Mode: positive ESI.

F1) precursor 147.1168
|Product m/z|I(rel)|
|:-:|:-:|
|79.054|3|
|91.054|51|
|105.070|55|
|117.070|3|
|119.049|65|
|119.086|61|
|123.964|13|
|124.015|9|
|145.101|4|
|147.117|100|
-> Ion formula C11H15+; adduct and structure open. Eluted at 348 s.
Peak formulas, by exact mass: 79.054: C6H7+ (C5H8 lost); 91.054: C7H7+ (C4H8 lost); 105.070: C8H9+ (C3H6 lost); 117.070: C9H9+ (C2H6 lost); 119.086: C9H11+ (C2H4 lost)

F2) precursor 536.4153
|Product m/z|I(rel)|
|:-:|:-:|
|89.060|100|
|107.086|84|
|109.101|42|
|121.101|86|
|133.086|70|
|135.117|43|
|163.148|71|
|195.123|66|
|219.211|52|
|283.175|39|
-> C28H58NO8+; most likely C28H54O8 as [M+NH4]+. No structure assigned. Eluted at 371 s.
Peak formulas, by exact mass: 107.086: C8H11+; 109.101: C8H13+; 163.148: C12H19+; 195.123: C8H19O5+; 219.211: C16H27+; 283.175: C12H27O7+

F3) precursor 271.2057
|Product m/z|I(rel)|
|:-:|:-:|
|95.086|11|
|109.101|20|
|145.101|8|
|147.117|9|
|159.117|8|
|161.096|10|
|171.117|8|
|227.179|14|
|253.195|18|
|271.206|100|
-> Ion formula C19H27O+; adduct and structure open. A better scan would help confirm this. Eluted at 368 s.
Peak formulas, by exact mass: 95.086: C7H11+ (C12H16O lost); 109.101: C8H13+ (C11H14O lost); 161.096: C11H13O+ (C8H14 lost); 227.179: C17H23+ (C2H4O lost); 253.195: C19H25+ (H2O lost); 271.206: C19H27O+ (precursor)

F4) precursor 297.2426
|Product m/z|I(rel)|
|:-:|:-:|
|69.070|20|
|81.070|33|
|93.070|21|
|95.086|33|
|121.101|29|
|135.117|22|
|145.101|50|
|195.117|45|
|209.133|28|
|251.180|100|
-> Ion formula C18H33O3+; adduct and structure open. Eluted at 346 s.
Peak formulas, by exact mass: 69.070: C5H9+; 81.070: C6H9+; 93.070: C7H9+; 95.086: C7H11+

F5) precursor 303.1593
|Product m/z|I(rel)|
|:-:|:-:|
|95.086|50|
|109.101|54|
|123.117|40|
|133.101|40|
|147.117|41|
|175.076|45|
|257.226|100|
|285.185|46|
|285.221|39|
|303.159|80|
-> Ion formula C18H23O4+; adduct and structure open. Eluted at 350 s.
Peak formulas, by exact mass: 95.086: C7H11+; 109.101: C8H13+ (C10H10O4 lost); 123.117: C9H15+ (C9H8O4 lost); 175.076: C11H11O2+ (C7H12O2 lost); 303.159: C18H23O4+ (precursor)

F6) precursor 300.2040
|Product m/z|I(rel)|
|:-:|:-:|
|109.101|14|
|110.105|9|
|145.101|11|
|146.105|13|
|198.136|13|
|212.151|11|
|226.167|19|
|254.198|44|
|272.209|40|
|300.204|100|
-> Ion formula C20H27O2+; adduct and structure open. What was isolated is the M+1 isotope of that ion. Eluted at 372 s.

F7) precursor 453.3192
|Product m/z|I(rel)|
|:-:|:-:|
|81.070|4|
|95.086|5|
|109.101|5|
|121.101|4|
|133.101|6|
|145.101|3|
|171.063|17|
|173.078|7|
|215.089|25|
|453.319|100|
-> Ion formula probably C24H46NaO6+. A better scan would help confirm this. Eluted at 374 s.
Peak formulas, by exact mass: 81.070: C6H9+; 95.086: C7H11+; 109.101: C8H13+; 171.063: C6H12NaO4+; 173.078: C6H14NaO4+; 215.089: C8H16NaO5+; 453.319: C24H46NaO6+ (precursor)

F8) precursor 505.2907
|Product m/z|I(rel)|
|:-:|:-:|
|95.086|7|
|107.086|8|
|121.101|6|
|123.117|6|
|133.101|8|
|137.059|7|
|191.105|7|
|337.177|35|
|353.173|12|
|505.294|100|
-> Small ions: 123.117 C9H15+, 107.086 C8H11+, 95.086 C7H11+. Eluted at 384 s.

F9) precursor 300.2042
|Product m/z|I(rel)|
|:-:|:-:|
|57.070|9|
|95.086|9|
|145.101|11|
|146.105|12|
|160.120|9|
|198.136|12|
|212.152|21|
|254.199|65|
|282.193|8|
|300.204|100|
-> Ion formula C20H27O2+; adduct and structure open. What was isolated is the M+1 isotope of that ion. Eluted at 347 s.

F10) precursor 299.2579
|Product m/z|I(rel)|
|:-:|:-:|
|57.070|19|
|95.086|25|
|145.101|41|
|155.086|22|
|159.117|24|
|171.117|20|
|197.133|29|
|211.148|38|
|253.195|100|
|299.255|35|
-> Ion formula probably C18H35O3+. Eluted at 347 s.

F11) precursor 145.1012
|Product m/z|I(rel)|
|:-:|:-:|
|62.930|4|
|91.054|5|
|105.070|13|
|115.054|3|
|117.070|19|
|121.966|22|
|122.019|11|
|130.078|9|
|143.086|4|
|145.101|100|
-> Ion formula C11H13+; adduct and structure open. Eluted at 352 s.
Peak formulas, by exact mass: 91.054: C7H7+ (C4H6 lost); 105.070: C8H9+ (C3H4 lost); 115.054: C9H7+ (C2H6 lost); 117.070: C9H9+ (C2H4 lost); 130.078: C10H10+•

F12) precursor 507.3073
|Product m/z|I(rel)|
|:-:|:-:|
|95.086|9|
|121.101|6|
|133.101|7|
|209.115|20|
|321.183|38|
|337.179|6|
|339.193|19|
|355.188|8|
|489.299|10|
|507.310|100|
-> Ion formula probably C30H44NaO5+. This ion alone may not settle the call. Eluted at 382 s.
Peak formulas, by exact mass: 95.086: C7H11+; 209.115: C10H18NaO3+; 321.183: C20H26NaO2+ (C10H18O3 lost); 337.179: C20H26NaO3+ (C10H18O2 lost); 339.193: C20H28NaO3+ (C10H16O2 lost); 355.188: C20H28NaO4+ (C10H16O lost); 489.299: C30H42NaO4+ (H2O lost); 507.310: C30H44NaO5+ (precursor)

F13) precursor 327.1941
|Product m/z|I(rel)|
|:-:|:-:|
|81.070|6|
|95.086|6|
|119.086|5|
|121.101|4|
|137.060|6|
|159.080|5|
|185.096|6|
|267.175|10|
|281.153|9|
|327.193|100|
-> Ion formula probably C19H28NaO3+. This ion alone may not settle the call. Eluted at 364 s.
Peak formulas, by exact mass: 81.070: C6H9+; 95.086: C7H11+; 119.086: C9H11+; 137.060: C8H9O2+ (C11H19NaO lost); 159.080: C11H11O+ (C8H17NaO2 lost); 185.096: C13H13O+ (C6H15NaO2 lost); 267.175: C19H23O+ (H5NaO2 lost); 327.193: C19H28NaO3+ (precursor)

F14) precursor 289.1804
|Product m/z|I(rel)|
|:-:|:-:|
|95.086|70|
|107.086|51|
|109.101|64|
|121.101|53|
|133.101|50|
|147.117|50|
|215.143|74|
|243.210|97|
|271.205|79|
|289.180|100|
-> Ion formula C18H25O3+; adduct and structure open. Eluted at 336 s.
Peak formulas, by exact mass: 95.086: C7H11+ (C11H14O3 lost); 107.086: C8H11+ (C10H14O3 lost); 109.101: C8H13+ (C10H12O3 lost); 215.143: C15H19O+ (C3H6O2 lost); 289.180: C18H25O3+ (precursor)

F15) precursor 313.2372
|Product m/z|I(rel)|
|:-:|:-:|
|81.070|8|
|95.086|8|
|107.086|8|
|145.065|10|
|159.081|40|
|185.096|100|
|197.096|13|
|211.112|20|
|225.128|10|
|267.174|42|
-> Ion formula C18H33O4+; adduct and structure open. A better scan would help confirm this. Eluted at 350 s.

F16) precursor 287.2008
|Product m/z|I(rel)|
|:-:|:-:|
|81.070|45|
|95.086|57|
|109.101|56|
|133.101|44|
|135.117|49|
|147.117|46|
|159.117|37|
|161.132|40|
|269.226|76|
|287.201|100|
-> Ion formula C19H27O2+; adduct and structure open. Eluted at 382 s.
Peak formulas, by exact mass: 81.070: C6H9+; 95.086: C7H11+ (C12H16O2 lost); 109.101: C8H13+ (C11H14O2 lost); 161.132: C12H17+ (C7H10O2 lost); 287.201: C19H27O2+ (precursor)

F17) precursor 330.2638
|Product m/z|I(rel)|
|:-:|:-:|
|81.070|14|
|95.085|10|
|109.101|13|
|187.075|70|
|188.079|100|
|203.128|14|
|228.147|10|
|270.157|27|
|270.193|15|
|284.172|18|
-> Ion formula probably C18H36NO4+. Some main peaks are unassigned, so the spectrum may be mixed. Eluted at 337 s.

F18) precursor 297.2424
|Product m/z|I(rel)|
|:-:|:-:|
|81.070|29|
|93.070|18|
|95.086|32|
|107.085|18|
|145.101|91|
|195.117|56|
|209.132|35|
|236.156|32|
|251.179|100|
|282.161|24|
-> Ion formula C18H33O3+; adduct and structure open. A better scan would help confirm this. Eluted at 369 s.
Peak formulas, by exact mass: 81.070: C6H9+; 93.070: C7H9+; 95.086: C7H11+; 107.085: C8H11+ (C10H22O3 lost)

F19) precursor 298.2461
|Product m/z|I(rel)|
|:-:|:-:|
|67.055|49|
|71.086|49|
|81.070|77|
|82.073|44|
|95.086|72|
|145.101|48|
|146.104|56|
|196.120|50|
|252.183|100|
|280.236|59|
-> Ion formula probably C18H33O3+. What was isolated is the M+1 isotope of that ion. Eluted at 367 s.

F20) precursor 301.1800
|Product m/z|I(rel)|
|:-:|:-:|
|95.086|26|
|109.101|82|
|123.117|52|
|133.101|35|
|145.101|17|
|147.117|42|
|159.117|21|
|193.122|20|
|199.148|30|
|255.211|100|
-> Ion formula C19H25O3+; adduct and structure open. Eluted at 379 s.
Peak formulas, by exact mass: 95.086: C7H11+; 109.101: C8H13+ (C11H12O3 lost); 123.117: C9H15+ (C10H10O3 lost); 193.122: C12H17O2+ (C7H8O lost); 199.148: C15H19+ (C4H6O3 lost)

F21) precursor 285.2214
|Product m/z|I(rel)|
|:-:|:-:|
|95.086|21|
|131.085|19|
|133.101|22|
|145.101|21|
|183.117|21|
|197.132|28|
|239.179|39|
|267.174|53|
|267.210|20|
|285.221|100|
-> Ion formula C20H29O+; adduct and structure open. Eluted at 371 s.
Peak formulas, by exact mass: 95.086: C7H11+ (C13H18O lost); 183.117: C14H15+ (C6H14O lost); 197.132: C15H17+ (C5H12O lost); 239.179: C18H23+ (C2H6O lost); 267.210: C20H27+ (H2O lost); 285.221: C20H29O+ (precursor)

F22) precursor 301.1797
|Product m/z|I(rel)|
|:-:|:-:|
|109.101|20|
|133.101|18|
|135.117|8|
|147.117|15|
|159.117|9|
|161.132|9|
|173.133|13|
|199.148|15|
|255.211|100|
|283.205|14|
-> Ion formula C19H25O3+; adduct and structure open. Eluted at 335 s.

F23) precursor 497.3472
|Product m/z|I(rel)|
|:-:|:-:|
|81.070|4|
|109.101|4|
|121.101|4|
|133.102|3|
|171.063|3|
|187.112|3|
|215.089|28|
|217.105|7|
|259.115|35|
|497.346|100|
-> Small ions: 109.101 C8H13+, 81.070 C6H9+. Eluted at 373 s.

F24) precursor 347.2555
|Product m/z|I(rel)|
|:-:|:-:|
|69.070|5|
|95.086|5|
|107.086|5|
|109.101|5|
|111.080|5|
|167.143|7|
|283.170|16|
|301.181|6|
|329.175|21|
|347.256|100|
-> Ion formula C20H36NaO3+; adduct and structure open. This ion alone may not settle the call. Eluted at 365 s.

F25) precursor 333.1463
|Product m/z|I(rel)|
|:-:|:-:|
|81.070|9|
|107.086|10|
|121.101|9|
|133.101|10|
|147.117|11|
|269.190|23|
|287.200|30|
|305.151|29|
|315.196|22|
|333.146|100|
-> Ion formula probably C20H22NaO3+. This ion alone may not settle the call. Eluted at 383 s.
Peak formulas, by exact mass: 81.070: C6H9+; 107.086: C8H11+; 305.151: C19H22NaO2+ (CO lost); 333.146: C20H22NaO3+ (precursor)

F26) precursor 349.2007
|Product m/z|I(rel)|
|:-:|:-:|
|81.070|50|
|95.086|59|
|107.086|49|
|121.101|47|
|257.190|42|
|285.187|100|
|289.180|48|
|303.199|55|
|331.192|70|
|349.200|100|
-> C20H29O5+; most likely C20H28O5 as [M+H]+. No structure assigned. Eluted at 385 s.
Peak formulas, by exact mass: 81.070: C6H9+; 95.086: C7H11+; 107.086: C8H11+; 257.190: C18H25O+ (C2H4O4 lost); 289.180: C18H25O3+ (C2H4O2 lost); 349.200: C20H29O5+ (precursor)

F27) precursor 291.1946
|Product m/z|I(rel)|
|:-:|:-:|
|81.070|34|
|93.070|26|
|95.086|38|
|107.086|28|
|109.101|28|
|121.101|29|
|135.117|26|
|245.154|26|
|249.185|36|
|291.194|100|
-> Ion formula probably C18H27O3+. A better scan would help confirm this. Eluted at 366 s.
Peak formulas, by exact mass: 81.070: C6H9+; 93.070: C7H9+ (C11H18O3 lost); 95.086: C7H11+ (C11H16O3 lost); 107.086: C8H11+ (C10H16O3 lost); 109.101: C8H13+ (C10H14O3 lost); 245.154: C16H21O2+ (C2H6O lost); 249.185: C16H25O2+ (C2H2O lost); 291.194: C18H27O3+ (precursor)

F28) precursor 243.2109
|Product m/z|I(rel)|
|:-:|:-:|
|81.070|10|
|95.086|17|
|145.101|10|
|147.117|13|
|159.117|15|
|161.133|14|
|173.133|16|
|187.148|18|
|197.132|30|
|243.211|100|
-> Ion formula probably C18H27+. Eluted at 372 s.
Peak formulas, by exact mass: 81.070: C6H9+ (C12H18 lost); 95.086: C7H11+ (C11H16 lost); 161.133: C12H17+ (C6H10 lost); 187.148: C14H19+ (C4H8 lost); 243.211: C18H27+ (precursor)

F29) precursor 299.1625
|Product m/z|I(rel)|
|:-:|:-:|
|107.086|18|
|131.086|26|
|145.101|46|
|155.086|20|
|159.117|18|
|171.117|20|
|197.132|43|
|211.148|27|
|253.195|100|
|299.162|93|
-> Small ions: 155.086 C12H11+, 107.086 C8H11+. Eluted at 334 s.

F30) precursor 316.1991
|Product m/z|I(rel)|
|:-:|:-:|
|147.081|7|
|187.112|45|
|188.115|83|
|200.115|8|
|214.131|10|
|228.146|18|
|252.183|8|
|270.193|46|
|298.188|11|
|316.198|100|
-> Ion formula probably C20H27O3+. What was isolated is the M+1 isotope of that ion. Eluted at 356 s.

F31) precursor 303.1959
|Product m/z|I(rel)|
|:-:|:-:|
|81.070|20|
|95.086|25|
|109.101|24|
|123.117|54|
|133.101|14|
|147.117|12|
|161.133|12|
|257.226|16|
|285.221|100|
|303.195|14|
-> Ion formula C19H27O3+; adduct and structure open. Eluted at 389 s.
Peak formulas, by exact mass: 81.070: C6H9+; 95.086: C7H11+; 109.101: C8H13+ (C11H14O3 lost); 123.117: C9H15+ (C10H12O3 lost); 161.133: C12H17+ (C7H10O3 lost); 303.195: C19H27O3+ (precursor)

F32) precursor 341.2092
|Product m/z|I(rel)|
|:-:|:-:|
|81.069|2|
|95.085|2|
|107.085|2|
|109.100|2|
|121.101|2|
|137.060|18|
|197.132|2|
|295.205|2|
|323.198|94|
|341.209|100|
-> Ion formula probably C20H30NaO3+. A better scan would help confirm this. Eluted at 375 s.
Peak formulas, by exact mass: 137.060: C8H9O2+; 323.198: C20H28NaO2+ (H2O lost); 341.209: C20H30NaO3+ (precursor)

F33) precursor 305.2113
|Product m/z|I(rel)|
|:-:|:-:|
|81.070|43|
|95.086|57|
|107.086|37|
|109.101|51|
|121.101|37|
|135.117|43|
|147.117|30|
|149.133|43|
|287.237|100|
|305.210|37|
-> Ion formula C19H29O3+; adduct and structure open. Eluted at 362 s.
Peak formulas, by exact mass: 81.070: C6H9+; 95.086: C7H11+; 107.086: C8H11+ (C11H18O3 lost); 109.101: C8H13+ (C11H16O3 lost); 149.133: C11H17+ (C8H12O3 lost); 305.210: C19H29O3+ (precursor)

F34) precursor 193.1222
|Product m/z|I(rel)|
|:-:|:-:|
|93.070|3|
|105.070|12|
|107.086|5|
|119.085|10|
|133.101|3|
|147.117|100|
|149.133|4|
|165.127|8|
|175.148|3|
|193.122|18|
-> Ion formula C12H17O2+; adduct and structure open. A better scan would help confirm this. Eluted at 343 s.
Peak formulas, by exact mass: 105.070: C8H9+ (C4H8O2 lost); 107.086: C8H11+ (C4H6O2 lost); 119.085: C9H11+ (C3H6O2 lost); 149.133: C11H17+ (CO2 lost); 165.127: C11H17O+ (CO lost); 193.122: C12H17O2+ (precursor)

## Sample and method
Source given for the study: environmental samples
Acquired on: Q Exactive
Method: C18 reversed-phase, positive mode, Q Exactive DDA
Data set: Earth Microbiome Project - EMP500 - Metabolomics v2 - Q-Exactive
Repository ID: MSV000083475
